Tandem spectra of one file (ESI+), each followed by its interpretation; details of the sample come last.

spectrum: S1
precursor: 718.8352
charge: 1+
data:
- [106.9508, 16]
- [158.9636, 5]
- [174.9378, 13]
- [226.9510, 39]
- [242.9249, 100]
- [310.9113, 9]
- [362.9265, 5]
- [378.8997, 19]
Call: Probably not a sample metabolite as such: salt cluster ion, C10H10O20Na10K+. Elutes at 1.8 min.

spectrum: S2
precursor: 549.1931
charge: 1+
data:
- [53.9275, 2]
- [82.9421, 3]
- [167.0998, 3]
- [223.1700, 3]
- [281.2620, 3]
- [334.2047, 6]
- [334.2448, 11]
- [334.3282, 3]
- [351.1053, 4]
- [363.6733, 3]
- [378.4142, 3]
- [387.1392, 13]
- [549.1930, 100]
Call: Tentative composition C25H34NaO12+. This scan alone may not settle the call. Elutes at 3.3 min.

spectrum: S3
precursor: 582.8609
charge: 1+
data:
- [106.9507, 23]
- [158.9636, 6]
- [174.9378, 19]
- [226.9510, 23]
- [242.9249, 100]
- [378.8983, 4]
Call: Reads as inorganic or metal-containing ion. Elutes at 1.8 min.

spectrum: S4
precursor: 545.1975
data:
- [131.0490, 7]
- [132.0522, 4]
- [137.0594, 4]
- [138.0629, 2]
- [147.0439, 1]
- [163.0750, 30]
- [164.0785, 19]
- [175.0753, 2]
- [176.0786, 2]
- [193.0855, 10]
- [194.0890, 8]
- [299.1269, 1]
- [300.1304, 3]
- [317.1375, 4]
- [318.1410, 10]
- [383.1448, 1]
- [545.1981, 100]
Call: Formula candidates: C23H33N2O13+, score 0.34. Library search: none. Elutes at 3.8 min.

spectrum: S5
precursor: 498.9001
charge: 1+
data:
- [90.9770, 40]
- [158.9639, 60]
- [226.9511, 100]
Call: Probably not a sample metabolite as such: salt cluster ion, C7H3O10F6Na6+. Elutes at 1.8 min.

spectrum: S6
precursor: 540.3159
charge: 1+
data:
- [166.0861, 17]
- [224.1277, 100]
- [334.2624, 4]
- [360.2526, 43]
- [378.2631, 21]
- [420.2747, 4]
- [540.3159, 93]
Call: Precursor loses C6H10O5 to 378.2631, C6H12O6 to 360.2526. Formula candidates: C28H46NO9+, score 0.89. Under C28H46NO9+: fragment formulas: 420.2747 C24H38NO5+, 378.2631 C22H36NO4+, 360.2526 C22H34NO3+, 224.1277 C12H18NO3+, 166.0861 C9H12NO2+. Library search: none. Elutes at 2.9 min.

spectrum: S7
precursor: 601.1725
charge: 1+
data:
- [52.9427, 2]
- [82.9498, 2]
- [88.9012, 2]
- [104.9162, 3]
- [228.2555, 3]
- [277.0677, 3, "C12H14NaO6+"]
- [325.0885, 37, "C13H18NaO8+"]
- [334.1423, 3]
- [334.1785, 10, "C19H26O5+•"]
- [351.4102, 3]
- [362.0316, 3]
- [422.0228, 5]
- [439.1208, 21, "C18H24NaO11+"]
- [449.9616, 4]
- [560.1677, 3]
- [601.1729, 100, "C24H34NaO16+ precursor"]
Call: Tentative composition C24H34NaO16+. This scan alone may not settle the call. Elutes at 3.2 min.

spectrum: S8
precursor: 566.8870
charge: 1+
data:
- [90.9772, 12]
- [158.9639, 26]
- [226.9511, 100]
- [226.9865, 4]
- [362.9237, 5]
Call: Reads as inorganic or metal-containing ion. Elutes at 1.8 min.

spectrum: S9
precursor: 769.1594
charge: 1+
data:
- [71.0498, 8, "C4H7O+"]
- [85.0288, 8, "C4H5O2+"]
- [111.0442, 6, "C6H7O2+"]
- [139.0390, 23, "C7H7O3+"]
- [153.0182, 38, "C7H5O4+"]
- [163.0386, 43, "C9H7O3+"]
- [181.0496, 14, "C9H9O4+"]
- [187.0385, 10, "C11H7O3+"]
- [205.0495, 26, "C11H9O4+"]
- [229.0492, 11, "C13H9O4+"]
- [231.0650, 11, "C13H11O4+"]
- [249.0752, 36, "C13H13O5+"]
- [261.0379, 8, "C11H10NaO6+"]
- [267.0867, 13, "C13H15O6+"]
- [275.0551, 7, "C14H11O6+"]
- [285.0966, 16, "C13H17O7+"]
- [301.0340, 100, "C15H9O7+"]
- [303.0488, 9]
- [421.0553, 9]
- [437.0484, 20, "C20H14NaO10+"]
- [443.0614, 13, "C21H15O11+"]
- [449.0489, 11]
- [455.0603, 47]
- [467.0591, 15]
- [485.0709, 41]
- [605.0908, 18, "C28H22NaO14+"]
- [617.0917, 11]
- [629.0941, 6]
Call: Likely formula C34H34O19 ([M+Na]+, ion C34H34NaO19+). This ion alone may not settle the call. Elutes at 3.9 min.

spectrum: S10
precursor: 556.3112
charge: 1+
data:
- [85.0287, 4, "C4H5O2+"]
- [166.0859, 14, "C9H12NO2+"]
- [224.1277, 76, "C12H18NO3+"]
- [318.2060, 23, "C19H28NO3+"]
- [346.2376, 5, "C21H32NO3+"]
- [358.2367, 16, "C22H32NO3+"]
- [376.2477, 44, "C22H34NO4+"]
- [394.2582, 25, "C22H36NO5+"]
- [436.2706, 3, "C24H38NO6+"]
- [538.2983, 3]
- [556.3109, 100, "C28H46NO10+ precursor"]
Call: Likely formula C28H45NO10 ([M+H]+, ion C28H46NO10+). Elutes at 1.9 min.

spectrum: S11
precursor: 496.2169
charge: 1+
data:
- [107.0494, 25, "C7H7O+"]
- [123.0443, 33, "C7H7O2+"]
- [133.0646, 40, "C9H9O+"]
- [145.0647, 13, "C10H9O+"]
- [157.0642, 4, "C11H9O+"]
- [159.0802, 100, "C11H11O+"]
- [175.0755, 5, "C11H11O2+"]
- [177.0908, 18, "C11H13O2+"]
- [187.0750, 6, "C12H11O2+"]
- [251.1056, 17, "C17H15O2+"]
- [263.1063, 9, "C18H15O2+"]
- [281.1153, 19]
- [299.1272, 7, "C18H19O4+"]
- [334.1610, 11]
- [334.1969, 7]
- [334.2209, 6]
- [422.0380, 6]
Call: Tentative composition C24H34NO10+. Elutes at 3.3 min.

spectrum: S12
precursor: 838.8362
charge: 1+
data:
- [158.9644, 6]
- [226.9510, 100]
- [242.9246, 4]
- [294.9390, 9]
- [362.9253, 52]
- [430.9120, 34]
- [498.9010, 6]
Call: Probably not a sample metabolite as such: salt cluster ion, C12H8O20F6Na11+. Elutes at 1.8 min.

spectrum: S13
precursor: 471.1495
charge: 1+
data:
- [147.0437, 100, "C9H7O2+"]
- [165.0542, 5, "C9H9O3+"]
- [291.0855, 24, "C15H15O6+"]
- [309.0954, 12]
- [425.1469, 7]
Call: [M+H-H2O]+ of C21H28O13; probably O=C(C=Cc1ccc(O)cc1)OCC1OC(O)C(OC2OC(CO)C(O)C(O)C2O)C(O)C1O or a near isomer. Class: Cinnamic acids and derivatives. Elutes at 3.9 min.

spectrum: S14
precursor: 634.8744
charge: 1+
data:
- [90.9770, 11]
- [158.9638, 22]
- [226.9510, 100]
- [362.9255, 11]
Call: Reads as inorganic or metal-containing ion. Elutes at 1.8 min.

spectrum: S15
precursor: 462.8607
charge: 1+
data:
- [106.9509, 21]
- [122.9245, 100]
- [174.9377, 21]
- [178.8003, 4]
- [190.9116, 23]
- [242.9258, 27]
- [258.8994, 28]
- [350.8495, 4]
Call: Reads as inorganic or metal-containing ion. Elutes at 1.8 min.

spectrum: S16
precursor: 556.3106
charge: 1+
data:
- [64.0787, 4]
- [78.1107, 4]
- [82.9349, 5]
- [105.1387, 4]
- [137.0597, 7, "C8H9O2+"]
- [166.0860, 13, "C9H12NO2+"]
- [171.0561, 5]
- [189.0903, 7, "C12H13O2+"]
- [224.1277, 77, "C12H18NO3+"]
- [318.2064, 28, "C19H28NO3+"]
- [334.2047, 13]
- [334.2444, 10]
- [346.2356, 7]
- [358.2365, 18, "C22H32NO3+"]
- [371.1762, 6]
- [376.2475, 41, "C22H34NO4+"]
- [394.2574, 17, "C22H36NO5+"]
- [422.1421, 6]
- [520.5543, 5]
- [556.3121, 100, "C28H46NO10+ precursor"]
Call: Likely formula C28H45NO10 ([M+H]+, ion C28H46NO10+). Elutes at 2.7 min.

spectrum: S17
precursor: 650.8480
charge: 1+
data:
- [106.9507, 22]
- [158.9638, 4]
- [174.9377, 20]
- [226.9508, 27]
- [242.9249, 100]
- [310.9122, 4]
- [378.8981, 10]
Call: Reads as inorganic or metal-containing ion. Elutes at 1.8 min.

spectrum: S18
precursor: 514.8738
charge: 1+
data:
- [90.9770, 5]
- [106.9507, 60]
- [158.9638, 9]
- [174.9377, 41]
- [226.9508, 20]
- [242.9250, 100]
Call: Reads as inorganic or metal-containing ion. Elutes at 1.8 min.

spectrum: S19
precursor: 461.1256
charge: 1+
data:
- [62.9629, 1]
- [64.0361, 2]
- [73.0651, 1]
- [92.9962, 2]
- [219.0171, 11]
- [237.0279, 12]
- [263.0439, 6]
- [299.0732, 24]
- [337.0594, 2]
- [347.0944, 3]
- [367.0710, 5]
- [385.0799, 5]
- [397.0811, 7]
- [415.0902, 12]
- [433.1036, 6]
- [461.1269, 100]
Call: Precursor loses C6H10O5 to 299.0732. Low-mass fragments fit 73.0651 C4H9O+. No confident formula. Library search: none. Elutes at 2.3 min.

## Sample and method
Organism: Thuja occidentalis
Acquired on: Orbitrap Fusion
Setting: botanical garden, adult live plants
Material: leaf
Study: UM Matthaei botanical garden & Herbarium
Tags: Plant peptides
Accession: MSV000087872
